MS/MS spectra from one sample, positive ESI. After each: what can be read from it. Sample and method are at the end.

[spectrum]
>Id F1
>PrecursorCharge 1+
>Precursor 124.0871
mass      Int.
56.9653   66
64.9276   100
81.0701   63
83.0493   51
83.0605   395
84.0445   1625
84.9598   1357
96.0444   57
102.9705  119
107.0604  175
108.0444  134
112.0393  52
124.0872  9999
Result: Ion formula probably C6H10N3+. The call may need more than this one scan. Eluted at 5.5 min.

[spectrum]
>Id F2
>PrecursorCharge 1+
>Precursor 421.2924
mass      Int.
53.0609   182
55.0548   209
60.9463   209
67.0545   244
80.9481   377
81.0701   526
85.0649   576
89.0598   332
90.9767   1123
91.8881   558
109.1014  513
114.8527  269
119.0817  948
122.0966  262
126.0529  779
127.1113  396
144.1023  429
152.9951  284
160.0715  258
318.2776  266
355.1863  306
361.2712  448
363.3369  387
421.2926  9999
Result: Precursor loses C2H4O2 to 361.2712. Low-mass fragments fit 144.1023 C7H14NO2+, 122.0966 C8H12N+, 119.0817 C4H11N2O2+, 109.1014 C8H13+, 89.0598 C4H9O2+, 85.0649 C5H9O+, 81.0701 C6H9+, 67.0545 C5H7+. Commonly read as 89.0598 (polyethylene glycol unit), though other structures fit. No confident formula. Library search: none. Eluted at 5.2 min.

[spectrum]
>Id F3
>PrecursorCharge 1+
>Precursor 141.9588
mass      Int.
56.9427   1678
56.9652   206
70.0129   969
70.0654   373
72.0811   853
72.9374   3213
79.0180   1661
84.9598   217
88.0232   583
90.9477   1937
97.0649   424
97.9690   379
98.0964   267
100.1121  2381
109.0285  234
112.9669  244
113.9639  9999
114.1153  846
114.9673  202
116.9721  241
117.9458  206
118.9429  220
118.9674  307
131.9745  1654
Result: Likely inorganic or metal-containing ion. (p = 0.80). Eluted at 5.2 min.

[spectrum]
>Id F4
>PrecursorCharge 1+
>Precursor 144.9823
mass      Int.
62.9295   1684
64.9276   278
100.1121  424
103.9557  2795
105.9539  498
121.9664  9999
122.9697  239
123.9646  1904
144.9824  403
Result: Likely inorganic or metal-containing ion. (p = 0.80). Eluted at 5.4 min.

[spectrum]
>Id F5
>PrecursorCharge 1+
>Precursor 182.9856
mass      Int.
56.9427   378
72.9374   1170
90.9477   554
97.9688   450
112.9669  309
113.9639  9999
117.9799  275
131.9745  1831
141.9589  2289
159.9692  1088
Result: Likely inorganic or metal-containing ion. (p = 0.80). Eluted at 5.1 min.

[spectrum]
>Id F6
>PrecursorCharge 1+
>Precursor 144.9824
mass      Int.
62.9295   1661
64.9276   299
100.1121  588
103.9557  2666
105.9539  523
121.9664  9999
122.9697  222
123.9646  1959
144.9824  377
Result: Likely inorganic or metal-containing ion. (p = 0.80). Eluted at 5.3 min.

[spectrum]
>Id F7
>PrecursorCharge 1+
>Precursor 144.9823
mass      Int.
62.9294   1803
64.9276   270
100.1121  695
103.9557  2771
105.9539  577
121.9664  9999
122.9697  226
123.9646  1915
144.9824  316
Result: Likely inorganic or metal-containing ion. (p = 0.80). Eluted at 5.1 min.

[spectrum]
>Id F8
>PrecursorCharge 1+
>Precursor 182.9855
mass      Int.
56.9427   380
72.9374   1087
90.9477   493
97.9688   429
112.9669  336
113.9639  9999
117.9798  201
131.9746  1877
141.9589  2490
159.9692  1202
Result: Likely inorganic or metal-containing ion. (p = 0.80). Eluted at 5.3 min.

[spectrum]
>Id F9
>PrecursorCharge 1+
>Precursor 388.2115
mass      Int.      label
86.0967   274
89.0598   544
105.0336  2269      C7H5O+
133.0864  250
163.0753  9999      C10H11O2+
164.0788  1019
Result: Ion formula probably C22H30NO5+. (p = 0.90). Eluted at 5.7 min.

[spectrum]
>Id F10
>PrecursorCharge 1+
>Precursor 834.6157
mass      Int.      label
57.0704   4353      C4H9+
69.0702   482       C5H9+
71.0859   3725      C5H11+
73.0651   895       C4H9O+
83.0857   233
85.1013   2319      C6H13+
87.0442   1789      C4H7O2+
89.0598   9999      C4H9O2+
90.0631   323
91.8884   247
97.1012   259
99.1170   319
111.1171  240
117.0912  890       C6H13O2+
125.1328  219
131.0705  478       C6H11O3+
133.0863  5512      C6H13O3+
134.0896  311
175.0968  252
177.1124  1130      C8H17O4+
221.1385  247
Result: Ion C41H88NO15+, likely [M+NH4]+ of C41H84O15; structure open. Class: Organooxygen compounds. (p = 0.83). Eluted at 5.7 min.
Chance of each structure for C41H84O15 [M+NH4]+: CCCCCCCCCCCCCOCCOCCOCCOCCOCCOCCOCCOCCOCCOCCOCCOCCOCCOCCO: 0.28 | CC(C)CCCCCCCCCCOCCOCCOCCOCCOCCOCCOCCOCCOCCOCCOCCOCCOCCOCCO: 0.06 | none of these: 0.66

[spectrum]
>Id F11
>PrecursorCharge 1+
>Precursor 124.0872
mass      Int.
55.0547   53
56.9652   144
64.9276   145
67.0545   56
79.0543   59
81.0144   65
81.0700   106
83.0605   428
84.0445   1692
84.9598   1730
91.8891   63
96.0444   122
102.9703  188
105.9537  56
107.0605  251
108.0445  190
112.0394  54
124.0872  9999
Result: Ion formula probably C6H10N3+. The call may need more than this one scan. Eluted at 5.3 min.

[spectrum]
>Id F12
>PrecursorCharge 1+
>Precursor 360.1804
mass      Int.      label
105.0335  4170      C7H5O+
106.0369  321
163.0752  9999      C10H11O2+ loss of C10H15NO3
164.0787  1177
Result: [M+NH4]+ of C20H22O5; best candidate, uncertain: Di(propylene glycol) dibenzoate, CC(COCC(C)OC(=O)c1ccccc1)OC(=O)c1ccccc1. (p = 0.63). Eluted at 5.6 min.
Chance of each structure for C20H22O5 [M+NH4]+: Di(propylene glycol) dibenzoate, CC(COCC(C)OC(=O)c1ccccc1)OC(=O)c1ccccc1: 0.63 | 2-(2-benzoyloxypropoxy)propyl benzoate, CC(COC(=O)c1ccccc1)OCC(C)OC(=O)c1ccccc1: 0.14 | 2-(1-benzoyloxypropan-2-yloxy)propyl benzoate, CC(COC(=O)c1ccccc1)OC(C)COC(=O)c1ccccc1: 0.06 | 3-(3-benzoyloxypropoxy)propyl benzoate, O=C(OCCCOCCCOC(=O)c1ccccc1)c1ccccc1: 0.04 | none of these: 0.13

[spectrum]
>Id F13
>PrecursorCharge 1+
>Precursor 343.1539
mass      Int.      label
105.0336  7367      C7H5O+
106.0369  567
163.0752  9999      C10H11O2+ loss of C10H12O3
164.0787  1126
Result: [M+H]+ of C20H22O5; best candidate, uncertain: Di(propylene glycol) dibenzoate, CC(COCC(C)OC(=O)c1ccccc1)OC(=O)c1ccccc1. (p = 0.61). Eluted at 5.7 min.
Chance of each structure for C20H22O5 [M+H]+: Di(propylene glycol) dibenzoate, CC(COCC(C)OC(=O)c1ccccc1)OC(=O)c1ccccc1: 0.61 | 2-(2-benzoyloxypropoxy)propyl benzoate, CC(COC(=O)c1ccccc1)OCC(C)OC(=O)c1ccccc1: 0.11 | 3-(3-benzoyloxypropoxy)propyl benzoate, O=C(OCCCOCCCOC(=O)c1ccccc1)c1ccccc1: 0.10 | 2-(1-benzoyloxypropan-2-yloxy)propyl benzoate, CC(COC(=O)c1ccccc1)OC(C)COC(=O)c1ccccc1: 0.09 | none of these: 0.09

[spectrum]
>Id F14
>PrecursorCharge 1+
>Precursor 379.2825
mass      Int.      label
57.0704   590       C4H9+
67.0546   831       C5H7+
69.0339   973       C4H5O+
69.0702   712       C5H9+
74.0602   504
77.9533   524
81.0700   1427      C6H9+
84.0445   734
85.0649   568       C5H9O+
89.0597   652
90.9769   476
93.0701   711       C7H9+
95.0856   1686      C7H11+
102.0550  1431
107.0858  661       C8H11+
109.1013  1520      C8H13+
121.1016  1675      C9H13+
125.0600  462       C7H9O2+
133.1015  819       C10H13+
135.1172  1229      C10H15+
145.1016  530       C11H13+
147.1170  751       C11H15+
149.1328  695       C11H17+
155.0703  1030      C8H11O3+
161.1328  493       C12H17+
173.1332  629       C13H17+
175.0158  1376
175.1487  532       C13H19+
226.7791  458
249.0896  454
266.1336  468
282.7956  534
289.1457  513
295.0374  458
355.2335  535
379.2820  9999      C21H40NaO4+ (precursor)
Result: Probably MG 18:1, C21H40O4, as [M+Na]+. This ion alone may not settle the call. (p = 0.85). Eluted at 5.2 min.

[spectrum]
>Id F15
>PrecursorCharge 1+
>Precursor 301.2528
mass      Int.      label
57.0703   1222      C4H9+
67.0546   5244      C5H7+
69.0702   1866      C5H9+
81.0336   3303      C5H5O+
81.0700   8783      C6H9+
83.0856   1294      C6H11+
89.0597   1435
91.0542   1266      C7H7+
93.0699   2340      C7H9+
95.0492   1277      C6H7O+
95.0855   7851      C7H11+
97.1012   1990      C7H13+
105.0336  3047      C7H5O+ loss of C14H28
105.0700  2242      C8H9+ loss of C13H24O
107.0857  2387      C8H11+ loss of C13H22O
109.1013  3828      C8H13+ loss of C13H20O
119.0857  2580      C9H11+ loss of C12H22O
121.0652  1378      C8H9O+ loss of C13H24
121.1013  4287      C9H13+ loss of C12H20O
123.1169  1948      C9H15+ loss of C12H18O
131.0858  2107      C10H11+ loss of C11H22O
133.1015  2773      C10H13+ loss of C11H20O
135.1171  3112      C10H15+ loss of C11H18O
145.1015  2079      C11H13+ loss of C10H20O
147.1171  2727      C11H15+ loss of C10H18O
149.1328  1418      C11H17+ loss of C10H16O
159.1168  1412      C12H15+ loss of C9H18O
161.1325  1819      C12H17+ loss of C9H16O
163.0753  9999
164.9205  1588
173.1326  1411      C13H17+ loss of C8H16O
177.1277  1260      C12H17O+ loss of C9H16
186.9124  2046
187.1485  1290      C14H19+ loss of C7H14O
189.1641  1193      C14H21+ loss of C7H12O
301.2530  5663      C21H33O+ (precursor)
Result: The ion is C21H33O+. (p = 0.99). Eluted at 5.4 min.

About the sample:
Species: Homo sapiens
Acquired on: Q Exactive
Study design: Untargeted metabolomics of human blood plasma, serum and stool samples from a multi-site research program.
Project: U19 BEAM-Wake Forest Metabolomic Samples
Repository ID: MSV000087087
